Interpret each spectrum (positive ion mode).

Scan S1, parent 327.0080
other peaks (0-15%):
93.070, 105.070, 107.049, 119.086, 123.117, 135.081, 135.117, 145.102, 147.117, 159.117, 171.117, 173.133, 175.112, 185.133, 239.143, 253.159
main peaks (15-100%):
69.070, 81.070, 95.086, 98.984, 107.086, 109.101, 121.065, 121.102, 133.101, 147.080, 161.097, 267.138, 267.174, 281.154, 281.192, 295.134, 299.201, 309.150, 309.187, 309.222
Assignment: Best ion formula, uncertain: C9H19Cl3O4P+. Eluted at 1069 s.

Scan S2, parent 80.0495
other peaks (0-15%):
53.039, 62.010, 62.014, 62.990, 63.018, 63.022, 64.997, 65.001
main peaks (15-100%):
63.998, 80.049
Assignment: Best ion formula, uncertain: C5H6N+. Eluted at 1069 s.

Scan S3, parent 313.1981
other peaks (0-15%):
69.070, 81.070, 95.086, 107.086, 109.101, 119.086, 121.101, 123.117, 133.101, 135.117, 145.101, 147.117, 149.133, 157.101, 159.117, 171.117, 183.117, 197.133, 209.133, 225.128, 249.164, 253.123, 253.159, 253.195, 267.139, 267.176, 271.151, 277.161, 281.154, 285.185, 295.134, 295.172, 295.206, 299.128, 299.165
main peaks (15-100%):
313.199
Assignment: Fragments with one fitting formula: 171.117 C13H15+, 159.117 C12H15+, 157.101 C12H13+, 149.133 C11H17+, 147.117 C11H15+, 145.101 C11H13+, 135.117 C10H15+, 133.101 C10H13+, 123.117 C9H15+, 121.101 C9H13+, 119.086 C9H11+, 109.101 C8H13+, 107.086 C8H11+, 95.086 C7H11+, 81.070 C6H9+, 69.070 C5H9+. No confident formula. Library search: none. Eluted at 1070 s.

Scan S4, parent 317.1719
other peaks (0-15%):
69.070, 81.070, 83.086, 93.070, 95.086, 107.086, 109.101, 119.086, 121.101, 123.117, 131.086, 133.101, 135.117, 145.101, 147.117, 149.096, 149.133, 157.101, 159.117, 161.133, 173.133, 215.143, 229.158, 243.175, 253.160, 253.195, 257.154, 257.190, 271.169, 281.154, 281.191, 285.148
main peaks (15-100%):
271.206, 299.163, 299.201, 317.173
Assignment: Best ion formula, uncertain: C17H26NaO4+. Confidence 0.59. Eluted at 1070 s.
Peak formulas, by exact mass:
- 69.070 C5H9+
- 81.070 C6H9+
- 83.086 C6H11+
- 93.070 C7H9+
- 95.086 C7H11+
- 107.086 C8H11+
- 109.101 C8H13+
- 119.086 C9H11+ loss of C8H15NaO4
- 121.101 C9H13+ loss of C8H13NaO4
- 123.117 C9H15+ loss of C8H11NaO4
- 131.086 C10H11+ loss of C7H15NaO4
- 133.101 C10H13+ loss of C7H13NaO4
- 135.117 C10H15+ loss of C7H11NaO4
- 145.101 C11H13+ loss of C6H13NaO4
- 147.117 C11H15+ loss of C6H11NaO4
- 149.096 C10H13O+ loss of C7H13NaO3
- 149.133 C11H17+ loss of C6H9NaO4
- 157.101 C12H13+ loss of C5H13NaO4
- 159.117 C12H15+ loss of C5H11NaO4
- 161.133 C12H17+ loss of C5H9NaO4
- 173.133 C13H17+ loss of C4H9NaO4
- 215.143 C15H19O+ loss of C2H7NaO3
- 229.158 C16H21O+ loss of CH5NaO3
- 243.175 C17H23O+ loss of H3NaO3
- 257.154 C17H21O2+ loss of H5NaO2
- 299.163 C17H24NaO3+ loss of H2O
- 317.173 C17H26NaO4+ precursor

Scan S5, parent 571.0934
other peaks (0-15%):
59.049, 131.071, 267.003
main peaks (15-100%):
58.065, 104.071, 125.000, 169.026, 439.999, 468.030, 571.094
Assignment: Fragments with one fitting formula: 104.071 C4H10NO2+, 58.065 C3H8N+. Formula candidates: C20H25N2NaO14P+ (98% of fragment height). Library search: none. Eluted at 1071 s.

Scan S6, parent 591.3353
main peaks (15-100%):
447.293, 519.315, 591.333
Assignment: Best ion formula, uncertain: C27H52NaO12+. Confidence 0.53. Eluted at 1072 s.
Peak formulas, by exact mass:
- 447.293 C21H44NaO8+ loss of C6H8O4
- 519.315 C24H48NaO10+ loss of C3H4O2
- 591.333 C27H52NaO12+ precursor

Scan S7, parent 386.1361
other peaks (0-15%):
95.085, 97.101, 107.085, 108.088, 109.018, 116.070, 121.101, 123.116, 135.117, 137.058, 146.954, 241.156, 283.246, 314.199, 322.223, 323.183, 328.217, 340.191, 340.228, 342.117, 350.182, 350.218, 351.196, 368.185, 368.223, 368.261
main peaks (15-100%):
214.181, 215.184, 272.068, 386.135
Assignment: Fragments with one fitting formula: 116.070 C5H10NO2+, 107.085 C8H11+, 97.101 C7H13+, 95.085 C7H11+. No confident formula. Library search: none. Eluted at 1072 s.

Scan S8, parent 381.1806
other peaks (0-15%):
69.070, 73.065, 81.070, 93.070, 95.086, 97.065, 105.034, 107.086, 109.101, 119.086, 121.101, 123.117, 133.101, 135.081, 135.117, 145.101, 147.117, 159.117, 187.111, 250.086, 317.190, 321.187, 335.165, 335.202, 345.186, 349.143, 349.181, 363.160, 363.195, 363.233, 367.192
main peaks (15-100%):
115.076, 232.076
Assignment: Likely formula C22H21NO4 ([M+NH4]+, ion C22H25N2O4+). Class: Benzene and substituted derivatives. Confidence 0.87. Eluted at 1072 s.
Candidates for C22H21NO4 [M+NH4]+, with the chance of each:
- CCC(COC(=O)C(C#N)=C(c1ccccc1)c1ccccc1)CC(=O)O 13%
- N#CC(C(=O)OCCCCCC(=O)O)=C(c1ccccc1)c1ccccc1 (in silico) 11%
- none of these 76%
Peak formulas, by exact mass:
- 69.070 C5H9+
- 81.070 C6H9+
- 93.070 C7H9+
- 95.086 C7H11+
- 105.034 C7H5O+
- 107.086 C8H11+
- 109.101 C8H13+
- 115.076 C6H11O2+
- 121.101 C9H13+
- 123.117 C9H15+
- 133.101 C10H13+
- 135.117 C10H15+
- 145.101 C11H13+
- 232.076 C16H10NO+ loss of C6H15NO3
- 250.086 C16H12NO2+ loss of C6H13NO2

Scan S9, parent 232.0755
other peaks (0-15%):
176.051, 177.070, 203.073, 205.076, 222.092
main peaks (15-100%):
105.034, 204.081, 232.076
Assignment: [M+H-H2O]+ of C16H11NO2, probably 2-Cyano-3,3-diphenylacrylic acid, N#CC(C(=O)O)=C(c1ccccc1)c1ccccc1. Class: Benzene and substituted derivatives. Confidence 0.80. Eluted at 1072 s.
Candidates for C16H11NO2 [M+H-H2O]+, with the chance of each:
- 2-Cyano-3,3-diphenylacrylic acid, N#CC(C(=O)O)=C(c1ccccc1)c1ccccc1 80%
- none of these 20%
Peak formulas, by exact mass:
- 105.034 C7H5O+ loss of C9H5N
- 177.070 C14H9+ loss of C2HNO
- 204.081 C15H10N+ loss of CO
- 232.076 C16H10NO+ precursor

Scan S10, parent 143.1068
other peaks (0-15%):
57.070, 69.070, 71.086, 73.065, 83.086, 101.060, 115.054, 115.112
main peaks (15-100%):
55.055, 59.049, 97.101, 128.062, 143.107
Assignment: Likely formula C8H14O2 ([M+H]+, ion C8H15O2+). Confidence 0.76. Eluted at 1074 s.
Peak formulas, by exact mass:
- 55.055 C4H7+ loss of C4H8O2
- 57.070 C4H9+ loss of C4H6O2
- 59.049 C3H7O+ loss of C5H8O
- 69.070 C5H9+ loss of C3H6O2
- 71.086 C5H11+ loss of C3H4O2
- 73.065 C4H9O+ loss of C4H6O
- 83.086 C6H11+ loss of C2H4O2
- 97.101 C7H13+ loss of CH2O2
- 101.060 C5H9O2+ loss of C3H6
- 115.112 C7H15O+ loss of CO
- 143.107 C8H15O2+ precursor

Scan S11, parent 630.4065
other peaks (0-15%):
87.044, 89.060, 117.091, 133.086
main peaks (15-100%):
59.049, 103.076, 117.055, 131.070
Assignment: Likely formula C29H56O13 ([M+NH4]+, ion C29H60NO13+). Confidence 0.86. Eluted at 1075 s.
Peak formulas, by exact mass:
- 59.049 C3H7O+
- 89.060 C4H9O2+
- 103.076 C5H11O2+
- 117.055 C5H9O3+
- 117.091 C6H13O2+
- 131.070 C6H11O3+

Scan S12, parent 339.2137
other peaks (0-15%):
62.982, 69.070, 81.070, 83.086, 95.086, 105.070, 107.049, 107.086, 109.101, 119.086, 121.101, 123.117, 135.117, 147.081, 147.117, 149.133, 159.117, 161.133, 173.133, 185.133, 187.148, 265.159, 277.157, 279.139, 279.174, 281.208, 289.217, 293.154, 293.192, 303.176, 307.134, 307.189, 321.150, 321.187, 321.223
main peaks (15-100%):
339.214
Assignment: Neutral losses: CH4O to 307.189. Fragments with one fitting formula: 173.133 C13H17+, 161.133 C12H17+, 159.117 C12H15+, 149.133 C11H17+, 147.117 C11H15+, 135.117 C10H15+, 123.117 C9H15+, 121.101 C9H13+, 119.086 C9H11+, 109.101 C8H13+, 107.086 C8H11+, 107.049 C7H7O+, 105.070 C8H9+, 95.086 C7H11+, 83.086 C6H11+, 81.070 C6H9+, 69.070 C5H9+. No confident formula. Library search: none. Eluted at 1076 s.

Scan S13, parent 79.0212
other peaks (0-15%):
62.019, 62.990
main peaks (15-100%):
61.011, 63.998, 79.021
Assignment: C2H6OS, seen as [M+H]+; assigned to Dimethyl sulfoxide, C[S+](C)[O-]. Confidence 0.90. Eluted at 1077 s.
Candidates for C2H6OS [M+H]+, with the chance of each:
- Dimethyl sulfoxide, C[S+](C)[O-] 90%
- none of these 10%
Peak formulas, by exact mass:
- 61.011 C2H5S+ loss of H2O
- 79.021 C2H7OS+ precursor

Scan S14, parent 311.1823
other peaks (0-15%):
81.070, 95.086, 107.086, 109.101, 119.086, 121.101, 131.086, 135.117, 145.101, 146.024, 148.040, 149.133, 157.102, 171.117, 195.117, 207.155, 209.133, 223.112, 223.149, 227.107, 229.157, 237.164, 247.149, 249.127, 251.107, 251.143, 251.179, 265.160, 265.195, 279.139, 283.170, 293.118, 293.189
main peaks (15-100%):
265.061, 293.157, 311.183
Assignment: Fragments with one fitting formula: 171.117 C13H15+, 157.102 C12H13+, 149.133 C11H17+, 145.101 C11H13+, 135.117 C10H15+, 131.086 C10H11+, 121.101 C9H13+, 119.086 C9H11+, 109.101 C8H13+, 107.086 C8H11+, 95.086 C7H11+, 81.070 C6H9+. No confident formula. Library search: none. Eluted at 1079 s.

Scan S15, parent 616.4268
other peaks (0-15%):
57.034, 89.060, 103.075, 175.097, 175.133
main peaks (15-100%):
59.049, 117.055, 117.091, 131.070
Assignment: Likely formula C29H58O12 ([M+NH4]+, ion C29H62NO12+). Confidence 0.82. Eluted at 1080 s.
Candidates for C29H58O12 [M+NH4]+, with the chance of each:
- CC(O)COC(C)COC(C)COC(C)COC(C)COC(C)COC(C)COC(C)COC(C)COCC(=O)O (in silico) 14%
- CC(CO)OCC(C)OCC(C)OCC(C)OCC(C)OCC(C)OCC(C)OCC(C)OCC(C)OCC(=O)O (in silico) 4%
- none of these 82%
Peak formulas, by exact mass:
- 57.034 C3H5O+
- 59.049 C3H7O+
- 103.075 C5H11O2+
- 117.055 C5H9O3+
- 117.091 C6H13O2+
- 131.070 C6H11O3+

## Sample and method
MS platform: Q Exactive HF
Sample metadata: material: river surface water; setting: river, Luxembourg monitoring; extract: solid-phase extraction (HLB disk), acetonitrile/water 10:90; method: LC-HRMS Q Exactive HF, positive mode
Title: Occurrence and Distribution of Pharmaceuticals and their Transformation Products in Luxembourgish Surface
